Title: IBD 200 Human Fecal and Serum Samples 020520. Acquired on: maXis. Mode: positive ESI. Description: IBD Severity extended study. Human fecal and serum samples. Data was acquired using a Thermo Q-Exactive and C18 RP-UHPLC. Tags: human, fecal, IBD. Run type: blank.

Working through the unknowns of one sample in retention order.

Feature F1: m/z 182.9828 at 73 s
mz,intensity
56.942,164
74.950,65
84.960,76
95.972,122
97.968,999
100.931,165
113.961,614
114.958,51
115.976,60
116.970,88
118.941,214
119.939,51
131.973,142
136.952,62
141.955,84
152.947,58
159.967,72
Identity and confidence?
Likely inorganic or metal-containing ion. (p = 0.80)

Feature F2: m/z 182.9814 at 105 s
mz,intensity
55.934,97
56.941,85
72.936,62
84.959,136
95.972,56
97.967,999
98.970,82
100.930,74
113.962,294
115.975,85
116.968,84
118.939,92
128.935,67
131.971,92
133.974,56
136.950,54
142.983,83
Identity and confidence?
Likely inorganic or metal-containing ion. (p = 0.80)

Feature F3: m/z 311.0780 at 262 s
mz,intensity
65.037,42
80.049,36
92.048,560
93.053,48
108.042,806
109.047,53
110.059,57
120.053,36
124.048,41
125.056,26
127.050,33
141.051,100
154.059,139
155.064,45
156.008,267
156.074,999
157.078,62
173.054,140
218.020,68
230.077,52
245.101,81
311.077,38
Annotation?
Likely Sulfadimethoxine, COc1cc(NS(=O)(=O)c2ccc(N)cc2)nc(OC)n1 (C12H14N4O4S, [M+H]+). (p = 0.77).
Chance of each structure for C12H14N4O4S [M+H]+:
  Sulfadimethoxine, COc1cc(NS(=O)(=O)c2ccc(N)cc2)nc(OC)n1 (0.77)
  sulphamoprine, COc1cc(OC)nc(NS(=O)(=O)c2ccc(N)cc2)n1 (0.09)
  Sulfadoxine, COc1ncnc(NS(=O)(=O)c2ccc(N)cc2)c1OC (0.05)
  not listed (0.09)
Assigned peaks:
  65.037: C5H5+
  92.048: C6H6N+ (*c1ccc(N)cc1)
  110.059: C6H8NO+
  173.054: C6H9N2O4+
  245.101: C12H13N4O2+
  311.077: C12H15N4O4S+ precursor

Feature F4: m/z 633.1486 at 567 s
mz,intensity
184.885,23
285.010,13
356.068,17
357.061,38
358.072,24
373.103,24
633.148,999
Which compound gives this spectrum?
Best ion formula, uncertain: C27H30NaO16+. A better scan would help confirm this. (p = 0.74).
Assigned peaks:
  285.010: C7H9O12+
  373.103: C21H18NaO5+
  633.148: C27H30NaO16+ precursor

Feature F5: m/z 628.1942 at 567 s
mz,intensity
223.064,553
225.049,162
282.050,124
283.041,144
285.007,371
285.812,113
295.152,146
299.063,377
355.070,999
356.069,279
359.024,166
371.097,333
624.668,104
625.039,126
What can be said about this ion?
Best ion formula, uncertain: C27H34NO16+. A better scan would help confirm this. (p = 0.59).
Assigned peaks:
  285.007: C7H9O12+
  295.152: C16H23O5+
  356.069: C7H18NO15+
  359.024: C13H11O12+
  371.097: C16H19O10+

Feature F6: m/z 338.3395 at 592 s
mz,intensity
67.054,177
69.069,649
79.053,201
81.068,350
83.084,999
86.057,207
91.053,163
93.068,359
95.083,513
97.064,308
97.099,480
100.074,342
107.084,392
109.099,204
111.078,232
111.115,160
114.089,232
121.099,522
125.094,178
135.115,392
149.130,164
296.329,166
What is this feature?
Tentatively the lipid FA 22:1 amide (C22H43NO, [M+H]+). (p = 0.52).
Assigned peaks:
  67.054: C5H7+
  69.069: C5H9+
  79.053: C6H7+
  81.068: C6H9+
  83.084: C6H11+
  91.053: C7H7+
  97.064: C6H9O+
  97.099: C7H13+
  100.074: C5H10NO+
  107.084: C8H11+
  121.099: C9H13+
  135.115: C10H15+
  296.329: C20H42N+

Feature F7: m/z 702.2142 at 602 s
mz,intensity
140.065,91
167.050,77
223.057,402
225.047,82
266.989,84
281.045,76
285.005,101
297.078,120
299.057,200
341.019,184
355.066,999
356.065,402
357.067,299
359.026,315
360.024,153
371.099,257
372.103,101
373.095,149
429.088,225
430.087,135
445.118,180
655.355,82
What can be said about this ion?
Likely siloxane background ion. (p = 0.95)

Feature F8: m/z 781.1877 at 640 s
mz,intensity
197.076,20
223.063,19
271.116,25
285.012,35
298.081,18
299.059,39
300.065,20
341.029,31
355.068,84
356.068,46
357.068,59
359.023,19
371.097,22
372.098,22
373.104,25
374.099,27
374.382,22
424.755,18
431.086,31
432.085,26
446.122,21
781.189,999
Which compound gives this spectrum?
Likely siloxane background ion. A better scan would help confirm this. (p = 0.93)
